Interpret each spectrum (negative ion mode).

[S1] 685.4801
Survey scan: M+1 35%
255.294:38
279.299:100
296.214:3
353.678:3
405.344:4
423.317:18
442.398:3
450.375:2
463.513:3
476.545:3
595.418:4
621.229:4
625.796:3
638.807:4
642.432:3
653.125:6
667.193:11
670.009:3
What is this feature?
Composition C38H70O8P-; not identified further. A better scan would help confirm this. Much of the strong signal is not assigned to this ion. RT 88.4 min. CE 35.

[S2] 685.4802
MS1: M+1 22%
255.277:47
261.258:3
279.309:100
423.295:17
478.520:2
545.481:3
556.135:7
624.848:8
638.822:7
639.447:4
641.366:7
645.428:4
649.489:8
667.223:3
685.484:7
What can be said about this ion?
Composition C38H70O8P-; not identified further. A better scan would help confirm this. RT 88.4 min. CE 35.

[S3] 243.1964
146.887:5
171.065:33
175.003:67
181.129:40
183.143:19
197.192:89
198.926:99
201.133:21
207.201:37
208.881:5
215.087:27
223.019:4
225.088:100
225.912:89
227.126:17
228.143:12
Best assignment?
Best ion formula, uncertain: C14H27O3-. Much of the strong signal is not assigned to this ion. RT 88.4 min. CE 35.

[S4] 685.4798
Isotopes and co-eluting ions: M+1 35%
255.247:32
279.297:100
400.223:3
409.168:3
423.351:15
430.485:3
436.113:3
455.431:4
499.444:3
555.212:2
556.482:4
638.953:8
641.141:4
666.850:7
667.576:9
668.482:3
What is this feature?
Best ion formula, uncertain: C38H70O8P-. A better scan would help confirm this. Much of the strong signal is not assigned to this ion. RT 88.4 min. CE 35.

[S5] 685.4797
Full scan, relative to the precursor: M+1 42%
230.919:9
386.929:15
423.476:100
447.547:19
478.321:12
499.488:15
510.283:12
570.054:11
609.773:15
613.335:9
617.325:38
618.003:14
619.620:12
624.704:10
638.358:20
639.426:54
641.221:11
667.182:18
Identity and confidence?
Best ion formula, uncertain: C38H70O8P-. A better scan would help confirm this. Much of the strong signal is not assigned to this ion. RT 88.5 min. CE 35.

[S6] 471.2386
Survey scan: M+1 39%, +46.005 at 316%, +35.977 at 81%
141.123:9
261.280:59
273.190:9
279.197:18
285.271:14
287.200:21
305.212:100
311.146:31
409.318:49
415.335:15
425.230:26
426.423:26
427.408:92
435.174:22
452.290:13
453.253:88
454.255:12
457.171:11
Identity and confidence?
Best ion formula, uncertain: C27H35O7-. Much of the strong signal is not assigned to this ion. RT 88.5 min. CE 35.

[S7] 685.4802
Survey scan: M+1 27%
255.290:29
279.233:100 [C18H31O2-]
423.379:18
448.392:3
460.284:2
601.167:3
612.608:3
613.576:2
641.292:5
650.262:3
662.960:3
667.227:4
683.392:5
What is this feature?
Ion C38H70O8P-, likely [M-H]- of C38H71O8P; structure open. Class: Glycerophospholipids. RT 88.5 min. CE 35.

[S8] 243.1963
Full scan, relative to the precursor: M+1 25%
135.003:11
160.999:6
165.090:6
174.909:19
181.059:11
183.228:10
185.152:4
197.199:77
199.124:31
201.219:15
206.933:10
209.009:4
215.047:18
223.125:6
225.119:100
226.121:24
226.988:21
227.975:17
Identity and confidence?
Best ion formula, uncertain: C14H27O3-. Much of the strong signal is not assigned to this ion. RT 88.5 min. CE 35.

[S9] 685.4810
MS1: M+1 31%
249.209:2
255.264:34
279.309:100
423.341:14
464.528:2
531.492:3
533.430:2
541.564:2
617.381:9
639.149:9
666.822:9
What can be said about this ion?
Best ion formula, uncertain: C38H70O8P-. A better scan would help confirm this. Much of the strong signal is not assigned to this ion. RT 88.6 min. CE 35.

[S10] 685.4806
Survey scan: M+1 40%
255.289:25
279.233:100 [C18H31O2-]
415.286:2
423.155:7
438.423:3
539.306:5
625.319:4
639.154:5
639.998:2
650.432:3
667.049:6
668.054:2
Best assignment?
[M-H]- of C38H71O8P; a weak lead is CCCCCC=CCC=CCCCCCCCC(=O)OC(COC(=O)CCCCCCCCCCCCCCC)COP(=O)(O)OC or something close to it. A better scan would help confirm this. RT 88.6 min. CE 35.

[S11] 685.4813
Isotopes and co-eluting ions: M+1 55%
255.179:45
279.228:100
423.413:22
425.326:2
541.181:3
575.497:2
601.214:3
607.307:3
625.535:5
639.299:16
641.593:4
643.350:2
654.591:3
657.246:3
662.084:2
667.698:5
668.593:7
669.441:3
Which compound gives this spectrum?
Best ion formula, uncertain: C38H70O8P-. Much of the strong signal is not assigned to this ion. RT 88.7 min. CE 35.

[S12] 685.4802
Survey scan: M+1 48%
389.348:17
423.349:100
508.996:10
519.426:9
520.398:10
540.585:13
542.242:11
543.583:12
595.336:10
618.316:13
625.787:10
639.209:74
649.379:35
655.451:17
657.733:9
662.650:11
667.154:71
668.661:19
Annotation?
Best ion formula, uncertain: C38H70O8P-. A better scan would help confirm this. Much of the strong signal is not assigned to this ion. RT 88.7 min. CE 35.

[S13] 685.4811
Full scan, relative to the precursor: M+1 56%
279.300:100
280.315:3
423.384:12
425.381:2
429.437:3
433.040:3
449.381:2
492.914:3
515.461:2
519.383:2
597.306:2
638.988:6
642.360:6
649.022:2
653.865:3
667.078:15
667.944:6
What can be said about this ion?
Composition C38H70O8P-; not identified further. A better scan would help confirm this. Much of the strong signal is not assigned to this ion. RT 88.8 min. CE 35.

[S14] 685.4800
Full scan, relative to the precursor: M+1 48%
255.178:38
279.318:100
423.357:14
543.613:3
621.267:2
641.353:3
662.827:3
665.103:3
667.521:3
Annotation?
Composition C38H70O8P-; not identified further. A better scan would help confirm this. Much of the strong signal is not assigned to this ion. RT 88.8 min. CE 35.

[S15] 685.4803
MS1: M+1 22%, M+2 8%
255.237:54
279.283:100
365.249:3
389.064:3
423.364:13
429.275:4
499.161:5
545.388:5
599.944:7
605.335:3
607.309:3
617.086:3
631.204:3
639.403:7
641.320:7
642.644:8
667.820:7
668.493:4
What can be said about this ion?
Best ion formula, uncertain: C38H70O8P-. A better scan would help confirm this. Much of the strong signal is not assigned to this ion. RT 88.9 min. CE 35.

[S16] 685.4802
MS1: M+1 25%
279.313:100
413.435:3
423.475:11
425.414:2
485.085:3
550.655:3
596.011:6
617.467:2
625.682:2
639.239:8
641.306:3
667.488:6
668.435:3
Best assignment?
Best ion formula, uncertain: C38H70O8P-. A better scan would help confirm this. Much of the strong signal is not assigned to this ion. RT 88.9 min. CE 35.

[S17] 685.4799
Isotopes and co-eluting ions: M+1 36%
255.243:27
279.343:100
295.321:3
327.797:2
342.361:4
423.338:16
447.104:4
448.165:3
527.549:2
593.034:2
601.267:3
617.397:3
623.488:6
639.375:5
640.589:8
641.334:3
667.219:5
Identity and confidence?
Best ion formula, uncertain: C38H70O8P-. A better scan would help confirm this. Much of the strong signal is not assigned to this ion. RT 89.0 min. CE 35.

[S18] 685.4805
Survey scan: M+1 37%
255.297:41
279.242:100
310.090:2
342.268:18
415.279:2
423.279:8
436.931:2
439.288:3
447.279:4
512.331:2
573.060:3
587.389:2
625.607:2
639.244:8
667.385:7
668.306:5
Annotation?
Best ion formula, uncertain: C38H70O8P-. A better scan would help confirm this. Much of the strong signal is not assigned to this ion. RT 89.0 min. CE 35.

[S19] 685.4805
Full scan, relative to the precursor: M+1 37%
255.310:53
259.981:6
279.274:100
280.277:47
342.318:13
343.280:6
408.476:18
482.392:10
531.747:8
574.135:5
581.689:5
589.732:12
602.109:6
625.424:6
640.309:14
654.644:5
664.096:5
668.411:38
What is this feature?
Best ion formula, uncertain: C38H70O8P-. Much of the strong signal is not assigned to this ion. RT 89.0 min. CE 35.

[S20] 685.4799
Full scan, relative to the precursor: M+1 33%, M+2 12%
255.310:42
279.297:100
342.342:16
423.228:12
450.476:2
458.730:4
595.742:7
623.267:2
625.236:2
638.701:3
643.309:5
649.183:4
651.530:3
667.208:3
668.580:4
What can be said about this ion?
Composition C38H70O8P-; not identified further. A better scan would help confirm this. Much of the strong signal is not assigned to this ion. RT 89.0 min. CE 35.

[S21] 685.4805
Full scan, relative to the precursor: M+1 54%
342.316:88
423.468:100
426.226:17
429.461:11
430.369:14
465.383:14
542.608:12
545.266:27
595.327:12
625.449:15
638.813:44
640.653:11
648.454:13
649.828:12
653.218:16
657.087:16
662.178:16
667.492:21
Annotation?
Composition C38H70O8P-; not identified further. A better scan would help confirm this. RT 89.1 min. CE 35.

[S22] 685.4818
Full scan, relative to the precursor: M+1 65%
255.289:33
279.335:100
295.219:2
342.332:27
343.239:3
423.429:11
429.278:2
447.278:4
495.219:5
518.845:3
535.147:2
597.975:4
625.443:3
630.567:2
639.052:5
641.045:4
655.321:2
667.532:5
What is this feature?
Composition C38H70O8P-; not identified further. A better scan would help confirm this. Much of the strong signal is not assigned to this ion. RT 89.1 min. CE 35.

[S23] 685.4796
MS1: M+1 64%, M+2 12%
255.219:27
279.305:100 [C20H39-]
342.365:8
423.263:7
639.084:7
641.494:3
664.043:2
667.132:4
669.906:2
Annotation?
[M-H]- of C38H71O8P; a weak lead is CCCCCCCC=CCCCCCCCC(=O)OCC(COP(=O)(O)OC)OC(=O)CCCCCCCC=CCCCCCCC or something close to it. A better scan would help confirm this. RT 89.2 min. CE 35.
Ranked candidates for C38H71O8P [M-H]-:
- CCCCCC=CCC=CCCCCCCCC(=O)OCC(COP(=O)(O)OC)OC(=O)CCCCCCCCCCCCCCC (in silico) (0.12)
- CCCCCCC=CCCCCCCCC(=O)OCC(COP(=O)(O)OC)OC(=O)CCCCCCCC=CCCCCCCCC (0.10)
- CCCCCCCC=CCCCCCCCC(=O)OCC(COP(=O)(O)OC)OC(=O)CCCCCCCC=CCCCCCCC (0.03)
- other (0.75)

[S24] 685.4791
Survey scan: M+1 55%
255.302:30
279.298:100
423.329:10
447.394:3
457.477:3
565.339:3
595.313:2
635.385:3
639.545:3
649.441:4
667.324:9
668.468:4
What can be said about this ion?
Best ion formula, uncertain: C38H70O8P-. A better scan would help confirm this. Much of the strong signal is not assigned to this ion. RT 89.3 min. CE 35.

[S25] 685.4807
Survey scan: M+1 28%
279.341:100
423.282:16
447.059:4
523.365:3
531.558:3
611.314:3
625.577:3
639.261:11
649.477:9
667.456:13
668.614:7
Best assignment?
Best ion formula, uncertain: C38H70O8P-. A better scan would help confirm this. Much of the strong signal is not assigned to this ion. RT 89.3 min. CE 35.

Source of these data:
Listed for the study as a whole: Petroselinum crispum, blank sample
Instrument: LTQ-FT (Thermo Fisher Scientific)
Sample metadata: treatment: cultivation shelf grown; tissue: root; organism: Petroselinum crispum; cultivar: Paramount
Project: LC-MS analysis of parsley
